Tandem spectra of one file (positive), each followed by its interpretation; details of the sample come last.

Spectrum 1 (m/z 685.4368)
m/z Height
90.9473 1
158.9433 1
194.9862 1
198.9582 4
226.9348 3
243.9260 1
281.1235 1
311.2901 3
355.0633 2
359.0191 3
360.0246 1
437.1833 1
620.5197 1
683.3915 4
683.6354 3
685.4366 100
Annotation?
Ion formula C42H63NaO4P+; adduct and structure open. This ion alone may not settle the call. RT 534 s.

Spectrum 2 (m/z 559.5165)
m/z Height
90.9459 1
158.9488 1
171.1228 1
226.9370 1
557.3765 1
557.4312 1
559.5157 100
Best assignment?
Reads as inorganic or metal-containing ion. This scan alone may not settle the call. Estimated probability 0.78. RT 523 s.

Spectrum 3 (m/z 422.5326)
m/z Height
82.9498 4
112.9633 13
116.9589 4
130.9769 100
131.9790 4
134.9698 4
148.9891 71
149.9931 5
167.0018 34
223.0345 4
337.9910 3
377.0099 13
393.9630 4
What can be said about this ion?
Reads as inorganic or metal-containing ion. Estimated probability 0.80. RT 582 s.

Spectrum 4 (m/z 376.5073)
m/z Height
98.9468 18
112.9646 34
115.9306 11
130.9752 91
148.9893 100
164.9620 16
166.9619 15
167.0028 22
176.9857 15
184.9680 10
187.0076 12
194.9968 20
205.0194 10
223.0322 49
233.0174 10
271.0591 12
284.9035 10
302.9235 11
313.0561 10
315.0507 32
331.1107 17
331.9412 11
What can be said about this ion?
Reads as inorganic or metal-containing ion. This scan alone may not settle the call. Estimated probability 0.78. RT 577 s.

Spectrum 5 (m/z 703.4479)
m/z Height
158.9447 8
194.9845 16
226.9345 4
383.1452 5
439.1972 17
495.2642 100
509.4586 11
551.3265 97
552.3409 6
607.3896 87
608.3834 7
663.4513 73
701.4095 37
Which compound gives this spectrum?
Fragment formulas: 551.3265 C32H49NaO4P+, 158.9447 C2HNaO5P+. Tentative composition C42H65NaO5P+. Estimated probability 0.87. RT 509 s.

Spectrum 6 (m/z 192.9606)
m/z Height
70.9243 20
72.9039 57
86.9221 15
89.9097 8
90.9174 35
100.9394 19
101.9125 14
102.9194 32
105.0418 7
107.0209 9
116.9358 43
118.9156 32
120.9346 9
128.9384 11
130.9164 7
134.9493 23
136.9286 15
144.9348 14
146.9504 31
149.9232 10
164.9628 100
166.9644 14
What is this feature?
Reads as inorganic or metal-containing ion. Estimated probability 0.80. RT 568 s.

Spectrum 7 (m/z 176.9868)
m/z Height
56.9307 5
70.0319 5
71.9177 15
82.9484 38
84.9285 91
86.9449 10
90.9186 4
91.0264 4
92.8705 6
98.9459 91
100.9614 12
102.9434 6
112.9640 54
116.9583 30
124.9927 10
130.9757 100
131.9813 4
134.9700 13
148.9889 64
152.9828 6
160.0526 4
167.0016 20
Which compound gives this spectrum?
Reads as inorganic or metal-containing ion. Estimated probability 0.80. RT 575 s.

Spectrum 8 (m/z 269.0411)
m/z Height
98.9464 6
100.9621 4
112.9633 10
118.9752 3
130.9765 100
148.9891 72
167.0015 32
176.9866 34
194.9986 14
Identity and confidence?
Reads as inorganic or metal-containing ion. Estimated probability 0.80. RT 573 s.

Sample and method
Study organism: Skin microbe isolates
MS platform: impact HD
Study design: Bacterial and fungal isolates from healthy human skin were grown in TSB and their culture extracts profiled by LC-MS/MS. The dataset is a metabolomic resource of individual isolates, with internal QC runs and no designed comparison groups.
Run details: material: culture extract of skin isolate; extract: SPE HLB, 100% MeOH elution; setting: human skin isolate; medium: TSB
Study: Human Skin Microbiome Isolates
Keywords: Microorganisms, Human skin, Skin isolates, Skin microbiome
